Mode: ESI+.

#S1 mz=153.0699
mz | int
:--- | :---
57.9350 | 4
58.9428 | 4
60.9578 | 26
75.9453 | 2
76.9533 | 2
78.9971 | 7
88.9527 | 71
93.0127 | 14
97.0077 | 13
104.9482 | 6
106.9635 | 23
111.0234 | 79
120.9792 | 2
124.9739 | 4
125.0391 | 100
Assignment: Likely metal adduct ion. Confidence 0.58. The spectrum may be mixed. RT = 787 s Collision energy 60.

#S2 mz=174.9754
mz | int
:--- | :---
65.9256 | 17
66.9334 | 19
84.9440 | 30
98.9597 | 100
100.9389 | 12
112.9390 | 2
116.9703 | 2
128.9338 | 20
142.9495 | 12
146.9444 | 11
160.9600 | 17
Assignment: Likely inorganic or metal-containing ion. Confidence 0.80. RT = 786 s Collision energy 60.

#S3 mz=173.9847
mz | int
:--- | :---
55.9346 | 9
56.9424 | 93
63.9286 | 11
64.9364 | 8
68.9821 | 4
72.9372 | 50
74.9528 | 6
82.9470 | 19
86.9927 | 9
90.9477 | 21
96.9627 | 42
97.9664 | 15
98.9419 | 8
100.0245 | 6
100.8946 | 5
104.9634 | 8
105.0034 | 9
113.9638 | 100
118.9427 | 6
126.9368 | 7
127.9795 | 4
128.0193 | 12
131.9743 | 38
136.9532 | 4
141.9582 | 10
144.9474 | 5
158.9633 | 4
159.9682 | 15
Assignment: Likely inorganic or metal-containing ion. Confidence 0.80. RT = 788 s Collision energy 60.

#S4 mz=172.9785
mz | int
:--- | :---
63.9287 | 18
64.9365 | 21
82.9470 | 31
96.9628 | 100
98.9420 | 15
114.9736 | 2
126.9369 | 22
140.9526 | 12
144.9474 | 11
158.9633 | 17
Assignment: Likely inorganic or metal-containing ion. Confidence 0.80. RT = 786 s Collision energy 60.

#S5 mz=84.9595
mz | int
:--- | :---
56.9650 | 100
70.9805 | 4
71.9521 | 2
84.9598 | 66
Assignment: Likely inorganic or metal-containing ion. Confidence 0.80. RT = 787 s Collision energy 60.

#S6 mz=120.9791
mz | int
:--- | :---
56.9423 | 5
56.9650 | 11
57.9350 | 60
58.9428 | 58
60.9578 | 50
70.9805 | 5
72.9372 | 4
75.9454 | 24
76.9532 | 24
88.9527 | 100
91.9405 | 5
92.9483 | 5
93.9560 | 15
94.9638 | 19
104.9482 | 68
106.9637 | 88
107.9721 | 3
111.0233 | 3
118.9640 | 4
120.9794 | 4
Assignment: Likely inorganic or metal-containing ion. Confidence 0.80. RT = 787 s Collision energy 60.

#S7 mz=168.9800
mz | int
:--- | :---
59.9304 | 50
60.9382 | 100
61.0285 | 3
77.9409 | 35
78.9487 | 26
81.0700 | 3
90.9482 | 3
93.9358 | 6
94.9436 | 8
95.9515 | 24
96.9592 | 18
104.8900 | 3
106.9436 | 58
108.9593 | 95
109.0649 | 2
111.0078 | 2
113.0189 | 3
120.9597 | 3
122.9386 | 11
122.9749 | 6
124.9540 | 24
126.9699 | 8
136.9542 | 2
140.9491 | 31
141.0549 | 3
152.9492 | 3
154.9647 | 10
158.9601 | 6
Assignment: Likely inorganic or metal-containing ion. Confidence 0.80. RT = 787 s Collision energy 60.

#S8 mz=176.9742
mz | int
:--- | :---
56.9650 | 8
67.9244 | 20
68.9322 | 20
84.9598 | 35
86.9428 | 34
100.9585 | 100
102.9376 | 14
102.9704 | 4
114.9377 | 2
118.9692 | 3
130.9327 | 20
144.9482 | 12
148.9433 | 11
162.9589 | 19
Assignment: Likely inorganic or metal-containing ion. Confidence 0.80. RT = 788 s Collision energy 60.

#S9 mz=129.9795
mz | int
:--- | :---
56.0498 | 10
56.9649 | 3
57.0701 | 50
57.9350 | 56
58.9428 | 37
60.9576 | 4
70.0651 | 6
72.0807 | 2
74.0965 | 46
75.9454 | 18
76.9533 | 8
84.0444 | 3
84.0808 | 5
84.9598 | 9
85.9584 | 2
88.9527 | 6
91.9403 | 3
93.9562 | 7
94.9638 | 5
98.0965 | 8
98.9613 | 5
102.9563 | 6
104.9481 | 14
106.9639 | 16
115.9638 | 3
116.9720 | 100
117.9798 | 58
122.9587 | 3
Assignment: Likely inorganic or metal-containing ion. Confidence 0.80. The spectrum may be mixed. RT = 787 s Collision energy 60.

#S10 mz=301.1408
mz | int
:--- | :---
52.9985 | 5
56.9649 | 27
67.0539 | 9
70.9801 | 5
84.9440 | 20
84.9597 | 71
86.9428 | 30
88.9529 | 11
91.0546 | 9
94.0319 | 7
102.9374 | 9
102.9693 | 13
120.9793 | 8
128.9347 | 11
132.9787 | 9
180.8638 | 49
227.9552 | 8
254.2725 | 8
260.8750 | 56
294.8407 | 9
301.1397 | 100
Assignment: The ion is C16H22NaO4+. Possibly formed in the source. Some main peaks are unassigned, so the spectrum may be mixed. RT = 788 s Collision energy 60.

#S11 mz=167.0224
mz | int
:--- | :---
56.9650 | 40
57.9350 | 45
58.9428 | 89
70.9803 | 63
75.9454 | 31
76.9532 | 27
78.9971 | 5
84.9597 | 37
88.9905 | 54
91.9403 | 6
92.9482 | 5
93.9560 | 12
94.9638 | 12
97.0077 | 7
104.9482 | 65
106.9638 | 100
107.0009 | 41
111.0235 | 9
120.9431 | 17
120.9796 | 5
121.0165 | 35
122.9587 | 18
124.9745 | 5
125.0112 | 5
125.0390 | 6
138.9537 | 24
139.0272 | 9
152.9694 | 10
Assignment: Likely inorganic or metal-containing ion. Confidence 0.80. The spectrum may be mixed. RT = 785 s Collision energy 60.

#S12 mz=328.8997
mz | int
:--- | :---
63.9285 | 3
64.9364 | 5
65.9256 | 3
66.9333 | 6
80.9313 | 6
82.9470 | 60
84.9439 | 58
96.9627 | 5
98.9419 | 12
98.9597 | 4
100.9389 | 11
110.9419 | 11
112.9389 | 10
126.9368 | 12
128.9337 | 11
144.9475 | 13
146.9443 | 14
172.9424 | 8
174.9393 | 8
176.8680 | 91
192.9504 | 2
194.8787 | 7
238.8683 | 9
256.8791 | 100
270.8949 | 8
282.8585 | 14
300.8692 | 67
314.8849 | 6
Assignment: Likely inorganic or metal-containing ion. Confidence 0.80. RT = 786 s Collision energy 60.

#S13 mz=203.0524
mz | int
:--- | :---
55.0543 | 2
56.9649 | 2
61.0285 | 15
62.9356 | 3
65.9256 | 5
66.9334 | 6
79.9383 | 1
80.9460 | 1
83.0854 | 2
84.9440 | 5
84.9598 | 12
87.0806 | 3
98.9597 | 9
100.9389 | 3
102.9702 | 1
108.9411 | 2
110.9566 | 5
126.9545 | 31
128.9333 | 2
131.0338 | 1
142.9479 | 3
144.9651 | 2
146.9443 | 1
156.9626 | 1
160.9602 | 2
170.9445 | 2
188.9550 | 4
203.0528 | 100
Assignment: Likely inorganic or metal-containing ion. Confidence 0.80. RT = 788 s Collision energy 60.

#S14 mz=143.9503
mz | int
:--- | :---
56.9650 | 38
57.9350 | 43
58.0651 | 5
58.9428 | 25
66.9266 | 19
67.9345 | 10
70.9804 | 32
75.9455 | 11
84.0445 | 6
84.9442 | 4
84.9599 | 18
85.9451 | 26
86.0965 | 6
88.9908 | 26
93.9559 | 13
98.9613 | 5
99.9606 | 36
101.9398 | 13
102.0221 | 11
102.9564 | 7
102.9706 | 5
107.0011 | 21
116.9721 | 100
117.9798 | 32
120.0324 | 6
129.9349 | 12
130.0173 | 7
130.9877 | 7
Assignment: Likely inorganic or metal-containing ion. Confidence 0.80. The spectrum may be mixed. RT = 788 s Collision energy 60.

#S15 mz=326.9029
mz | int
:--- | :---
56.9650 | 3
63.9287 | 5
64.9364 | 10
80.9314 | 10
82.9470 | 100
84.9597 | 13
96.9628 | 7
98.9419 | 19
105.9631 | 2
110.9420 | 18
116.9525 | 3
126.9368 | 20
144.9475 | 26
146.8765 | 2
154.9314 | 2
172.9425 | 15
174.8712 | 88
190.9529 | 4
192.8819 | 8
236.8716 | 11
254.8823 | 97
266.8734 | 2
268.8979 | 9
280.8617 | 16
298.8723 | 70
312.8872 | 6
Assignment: Likely inorganic or metal-containing ion. Confidence 0.80. RT = 786 s Collision energy 60.

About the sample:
Source: Cormus domestica
MS platform: Thermo Q Exactive Orbitrap
Time: T1 (harvest ripening stage 1)
Extract: ethanol:water 4:1
Material: fruit
Method: positive mode, data-dependent top5 MS2
Sample: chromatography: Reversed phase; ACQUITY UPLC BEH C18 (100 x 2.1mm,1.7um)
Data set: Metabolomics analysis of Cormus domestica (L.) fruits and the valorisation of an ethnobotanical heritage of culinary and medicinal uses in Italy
